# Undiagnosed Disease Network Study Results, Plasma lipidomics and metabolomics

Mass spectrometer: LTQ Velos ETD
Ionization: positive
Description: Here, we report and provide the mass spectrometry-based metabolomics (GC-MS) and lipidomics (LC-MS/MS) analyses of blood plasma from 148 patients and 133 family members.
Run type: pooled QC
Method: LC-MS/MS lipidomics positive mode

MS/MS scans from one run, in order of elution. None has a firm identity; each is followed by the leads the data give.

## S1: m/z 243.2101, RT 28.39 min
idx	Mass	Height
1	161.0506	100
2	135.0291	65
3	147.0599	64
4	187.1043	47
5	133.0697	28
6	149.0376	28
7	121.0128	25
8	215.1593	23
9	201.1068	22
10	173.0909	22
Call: Composition C18H27+; not identified further. A better scan would help confirm this. Some main peaks are unassigned, so the spectrum may be mixed.

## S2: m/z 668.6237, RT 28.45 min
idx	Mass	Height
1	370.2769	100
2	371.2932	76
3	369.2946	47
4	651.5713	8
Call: Best ion formula, uncertain: C45H80NO2+. What was isolated is the M+2 isotope of that ion.

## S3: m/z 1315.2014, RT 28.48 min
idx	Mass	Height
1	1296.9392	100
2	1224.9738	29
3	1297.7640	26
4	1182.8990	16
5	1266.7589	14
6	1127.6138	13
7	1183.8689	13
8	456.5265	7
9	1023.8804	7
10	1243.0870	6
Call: Composition C90H156NO4+; not identified further. Another ion of the same compound would help confirm this. Some main peaks are unassigned, so the spectrum may be mixed.

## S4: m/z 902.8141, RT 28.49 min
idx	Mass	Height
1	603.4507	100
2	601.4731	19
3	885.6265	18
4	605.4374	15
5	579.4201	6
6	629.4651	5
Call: Composition C57H108NO6+; not identified further. A better scan would help confirm this. Some main peaks are unassigned, so the spectrum may be mixed.

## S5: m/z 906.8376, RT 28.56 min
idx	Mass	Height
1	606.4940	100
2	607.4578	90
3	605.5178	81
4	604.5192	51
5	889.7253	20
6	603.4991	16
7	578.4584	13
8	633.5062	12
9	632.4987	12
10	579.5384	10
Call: Best ion formula, uncertain: C57H110NO6+. What was isolated is the M+2 isotope of that ion.

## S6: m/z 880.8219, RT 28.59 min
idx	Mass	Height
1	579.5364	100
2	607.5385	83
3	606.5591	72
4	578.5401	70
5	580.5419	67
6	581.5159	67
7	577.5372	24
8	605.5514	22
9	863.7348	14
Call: Best ion formula, uncertain: C55H108NO6+.

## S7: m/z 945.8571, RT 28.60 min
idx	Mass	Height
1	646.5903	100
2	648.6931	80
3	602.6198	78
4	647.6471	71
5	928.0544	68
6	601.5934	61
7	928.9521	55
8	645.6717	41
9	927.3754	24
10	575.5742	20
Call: Best ion formula, uncertain: C59H113N2O6+. Another ion of the same compound would help confirm this.

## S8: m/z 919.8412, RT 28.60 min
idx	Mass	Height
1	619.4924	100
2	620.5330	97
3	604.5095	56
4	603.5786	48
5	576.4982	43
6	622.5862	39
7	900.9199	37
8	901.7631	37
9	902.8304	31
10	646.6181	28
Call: Best ion formula, uncertain: C57H111N2O6+. Another ion of the same compound would help confirm this.

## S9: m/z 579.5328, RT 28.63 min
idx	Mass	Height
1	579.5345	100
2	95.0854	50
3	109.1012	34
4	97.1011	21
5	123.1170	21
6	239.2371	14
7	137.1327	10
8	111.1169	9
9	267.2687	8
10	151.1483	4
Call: Best ion formula, uncertain: C37H71O4+.
Fragment ions: m/z 95.0854 C7H11+ | m/z 97.1011 C7H13+ | m/z 109.1012 C8H13+ | m/z 111.1169 C8H15+ | m/z 123.1170 C9H15+ | m/z 137.1327 C10H17+ | m/z 151.1483 C11H19+ | m/z 239.2371 C16H31O+ | m/z 267.2687 C18H35O+ | m/z 579.5345 C37H71O4+ precursor

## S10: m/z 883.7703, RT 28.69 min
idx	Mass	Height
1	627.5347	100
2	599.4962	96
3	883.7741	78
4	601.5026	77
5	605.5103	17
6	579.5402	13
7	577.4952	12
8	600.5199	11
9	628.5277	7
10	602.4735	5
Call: Best ion formula, uncertain: C55H104NaO6+. A better scan would help confirm this.

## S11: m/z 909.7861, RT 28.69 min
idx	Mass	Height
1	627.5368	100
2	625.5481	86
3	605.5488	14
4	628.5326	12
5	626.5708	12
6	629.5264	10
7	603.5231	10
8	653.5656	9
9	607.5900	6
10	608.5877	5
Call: Composition C57H106NaO6+; not identified further. A better scan would help confirm this.

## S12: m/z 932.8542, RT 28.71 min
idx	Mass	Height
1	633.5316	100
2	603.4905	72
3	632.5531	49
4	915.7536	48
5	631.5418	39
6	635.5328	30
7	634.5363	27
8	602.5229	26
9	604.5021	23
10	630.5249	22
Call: Composition C59H112NO6+; not identified further. What was isolated is the M+2 isotope of that ion.

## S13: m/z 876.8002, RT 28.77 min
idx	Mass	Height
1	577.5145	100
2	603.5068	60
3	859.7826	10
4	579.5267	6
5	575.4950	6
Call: Composition C55H106NO6+; not identified further.

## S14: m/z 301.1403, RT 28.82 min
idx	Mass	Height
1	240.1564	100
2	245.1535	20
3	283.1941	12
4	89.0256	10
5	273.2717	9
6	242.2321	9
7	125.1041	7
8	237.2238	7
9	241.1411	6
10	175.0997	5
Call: Best ion formula, uncertain: C16H22NaO4+. A better scan would help confirm this. Some main peaks are unassigned, so the spectrum may be mixed.

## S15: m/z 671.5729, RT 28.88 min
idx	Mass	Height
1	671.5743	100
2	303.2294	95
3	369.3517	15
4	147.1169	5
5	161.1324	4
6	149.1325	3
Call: Tentatively the lipid CE 18:2 (C45H76O2, [M+Na]+).
Fragment ions: m/z 147.1169 C11H15+ | m/z 161.1324 C12H17+ | m/z 303.2294 C18H32NaO2+ | m/z 369.3517 C27H45+ | m/z 671.5743 C45H76NaO2+ precursor
